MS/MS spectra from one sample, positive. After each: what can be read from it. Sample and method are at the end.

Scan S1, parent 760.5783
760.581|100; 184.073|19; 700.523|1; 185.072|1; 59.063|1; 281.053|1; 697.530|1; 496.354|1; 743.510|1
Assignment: Ion C42H83NO8P+, likely [M+H]+ of C42H82NO8P; structure open. (p = 0.84). It comes off at 5.3 min.
Fragment ions: 760.581 C42H83NO8P+ precursor; 184.073 C5H15NO4P+

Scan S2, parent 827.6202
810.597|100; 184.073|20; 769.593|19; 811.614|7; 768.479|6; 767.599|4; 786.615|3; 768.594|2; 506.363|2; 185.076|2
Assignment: Ion formula probably C46H88N2O8P+. This ion alone may not settle the call. (p = 0.63). It comes off at 7.0 min.
Fragment ions: 810.597 C46H85NO8P+; 184.073 C5H15NO4P+

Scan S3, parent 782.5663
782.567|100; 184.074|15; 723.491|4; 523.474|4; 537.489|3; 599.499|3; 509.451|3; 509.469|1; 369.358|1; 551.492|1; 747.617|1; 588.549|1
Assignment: Ion formula probably C44H81NO8P+. (p = 0.69). It comes off at 13.2 min.
Fragment ions: 782.567 C44H81NO8P+ precursor; 537.489 C34H65O4+; 523.474 C33H63O4+; 184.074 C5H15NO4P+

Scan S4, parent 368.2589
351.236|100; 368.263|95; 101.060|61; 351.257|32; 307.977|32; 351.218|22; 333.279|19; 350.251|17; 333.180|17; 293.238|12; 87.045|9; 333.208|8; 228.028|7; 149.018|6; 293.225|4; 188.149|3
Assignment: Mass differences fit H2O to 350.251. By mass alone: 87.045 C4H7O2+. It comes off at 9.8 min.

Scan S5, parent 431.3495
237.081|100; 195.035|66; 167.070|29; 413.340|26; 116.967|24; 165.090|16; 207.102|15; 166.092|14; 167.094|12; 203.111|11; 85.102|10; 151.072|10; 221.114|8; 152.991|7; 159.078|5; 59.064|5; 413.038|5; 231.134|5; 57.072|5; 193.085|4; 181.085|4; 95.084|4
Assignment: Mass differences fit H2O to 413.340. By mass alone: 85.102 C6H13+. It comes off at 5.5 min.

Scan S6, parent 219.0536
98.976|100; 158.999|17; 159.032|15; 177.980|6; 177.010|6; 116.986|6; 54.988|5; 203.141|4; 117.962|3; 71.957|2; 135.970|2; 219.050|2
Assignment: Reads as metal adduct ion. (p = 0.60). It comes off at 9.8 min.

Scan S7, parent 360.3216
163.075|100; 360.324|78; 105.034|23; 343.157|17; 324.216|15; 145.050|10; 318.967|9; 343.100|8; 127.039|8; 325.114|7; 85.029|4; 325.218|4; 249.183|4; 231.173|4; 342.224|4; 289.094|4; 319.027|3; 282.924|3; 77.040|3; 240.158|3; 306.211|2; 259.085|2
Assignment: Ion formula probably C22H43NNaO+. This ion alone may not settle the call. It comes off at 8.9 min.

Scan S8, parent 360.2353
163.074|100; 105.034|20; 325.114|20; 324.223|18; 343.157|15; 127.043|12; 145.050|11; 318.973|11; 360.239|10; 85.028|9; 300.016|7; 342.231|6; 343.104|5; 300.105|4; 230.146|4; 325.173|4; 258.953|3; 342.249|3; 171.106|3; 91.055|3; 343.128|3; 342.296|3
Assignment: Ion formula probably C18H34NO6+. The call may need more than this one scan. It comes off at 11.1 min.

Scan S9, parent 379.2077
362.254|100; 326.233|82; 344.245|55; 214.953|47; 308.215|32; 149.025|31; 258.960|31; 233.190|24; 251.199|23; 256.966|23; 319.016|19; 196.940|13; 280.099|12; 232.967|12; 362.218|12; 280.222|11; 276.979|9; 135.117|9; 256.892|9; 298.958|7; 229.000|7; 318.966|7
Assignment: By mass alone: 135.117 C10H15+. It comes off at 3.1 min.

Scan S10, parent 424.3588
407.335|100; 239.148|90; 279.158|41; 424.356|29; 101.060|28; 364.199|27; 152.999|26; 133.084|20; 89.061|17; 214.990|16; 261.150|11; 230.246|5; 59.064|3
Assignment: Mass differences fit NH3 to 407.335. By mass alone: 101.060 C5H9O2+. It comes off at 5.1 min.

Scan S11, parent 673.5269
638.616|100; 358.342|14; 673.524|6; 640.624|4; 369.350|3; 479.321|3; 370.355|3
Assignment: Reads as inorganic or metal-containing ion. (p = 0.80). It comes off at 9.3 min.

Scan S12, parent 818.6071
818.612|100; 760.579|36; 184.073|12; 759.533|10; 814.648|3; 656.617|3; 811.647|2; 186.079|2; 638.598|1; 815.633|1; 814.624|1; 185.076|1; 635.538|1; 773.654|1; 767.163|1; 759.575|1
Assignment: Probably PC O-40:7, C48H84NO7P, as [M+H]+. (p = 0.80). It comes off at 7.6 min.
Fragment ions: 818.612 C48H85NO7P+ precursor; 760.579 C46H81O6P+•; 759.533 C45H76O7P+; 184.073 C5H15NO4P+

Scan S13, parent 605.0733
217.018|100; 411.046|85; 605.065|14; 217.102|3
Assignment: Ranked ion formulas (unconfirmed): C24H22NaO17+, score 0.25; C19H26O20P+, score 0.15. It comes off at 9.3 min.

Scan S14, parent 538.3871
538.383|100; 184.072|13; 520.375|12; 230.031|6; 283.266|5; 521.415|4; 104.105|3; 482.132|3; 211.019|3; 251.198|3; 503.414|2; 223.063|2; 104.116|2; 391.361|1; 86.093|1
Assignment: Ion formula C27H57NO7P+; adduct and structure open. A better scan would help confirm this. It comes off at 3.0 min.

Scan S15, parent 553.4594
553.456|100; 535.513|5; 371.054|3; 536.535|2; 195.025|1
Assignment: Ion formula C35H62NaO3+; adduct and structure open. This ion alone may not settle the call. It comes off at 8.3 min.

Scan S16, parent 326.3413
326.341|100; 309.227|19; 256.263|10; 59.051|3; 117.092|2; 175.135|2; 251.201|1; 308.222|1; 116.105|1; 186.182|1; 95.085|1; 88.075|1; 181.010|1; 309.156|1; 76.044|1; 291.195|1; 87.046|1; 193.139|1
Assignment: Ion C21H44NO+, likely [M+H]+ of C21H43NO; structure open. It comes off at 4.2 min.

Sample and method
Organism or sample type: Homo sapiens
This injection: material: serum; treatment: before aromatase inhibitor therapy; time: baseline; method: positive mode; clinical group: no significant arthralgia, stayed on therapy
Project: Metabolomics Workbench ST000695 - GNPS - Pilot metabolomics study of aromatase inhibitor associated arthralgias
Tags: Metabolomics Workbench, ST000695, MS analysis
